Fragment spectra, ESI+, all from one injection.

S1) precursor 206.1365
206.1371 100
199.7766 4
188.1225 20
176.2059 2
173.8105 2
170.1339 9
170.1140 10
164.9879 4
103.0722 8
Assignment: Ion formula probably C9H20NO4+. A better scan would help confirm this. RT = 3.1 min

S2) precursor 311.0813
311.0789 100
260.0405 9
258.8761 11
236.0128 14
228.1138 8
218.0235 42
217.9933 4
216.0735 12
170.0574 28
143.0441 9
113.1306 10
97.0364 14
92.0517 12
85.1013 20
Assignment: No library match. Formula: undetermined. By mass alone: 113.1306 C8H17+, 85.1013 C6H13+. RT = 3.2 min

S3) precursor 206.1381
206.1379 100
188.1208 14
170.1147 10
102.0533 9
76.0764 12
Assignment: Assigned ions: 102.0533 C4H8NO2+, 76.0764 C3H10NO+. The ion is C9H20NO4+. RT = 3.3 min

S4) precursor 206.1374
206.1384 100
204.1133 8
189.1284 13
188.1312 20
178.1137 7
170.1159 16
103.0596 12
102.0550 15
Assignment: The ion is C9H20NO4+. A better scan would help confirm this. RT = 3.3 min

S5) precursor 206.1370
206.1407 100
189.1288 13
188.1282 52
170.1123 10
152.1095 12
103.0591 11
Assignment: Likely formula C9H19NO4 ([M+H]+, ion C9H20NO4+). RT = 3.2 min

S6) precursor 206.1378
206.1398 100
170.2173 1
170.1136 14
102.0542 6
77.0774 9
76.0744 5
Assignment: Fragment formulas: 102.0542 C4H8NO2+, 76.0744 C3H10NO+. The ion is C9H20NO4+. RT = 3.2 min

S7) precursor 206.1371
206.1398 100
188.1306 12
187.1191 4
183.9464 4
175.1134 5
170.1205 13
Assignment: Ion formula probably C9H20NO4+. RT = 3.2 min

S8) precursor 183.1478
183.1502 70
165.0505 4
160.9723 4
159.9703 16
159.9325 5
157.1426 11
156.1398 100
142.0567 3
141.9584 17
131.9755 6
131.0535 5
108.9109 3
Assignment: Likely formula C10H18N2O ([M+H]+, ion C10H19N2O+). A better scan would help confirm this. RT = 3.3 min

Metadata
Acquired on: maXis
Study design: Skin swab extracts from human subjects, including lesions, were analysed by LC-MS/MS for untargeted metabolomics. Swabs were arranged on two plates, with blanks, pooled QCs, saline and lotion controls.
Run type: blank
Study: skin swabs
Tags: skin swabs, lesions
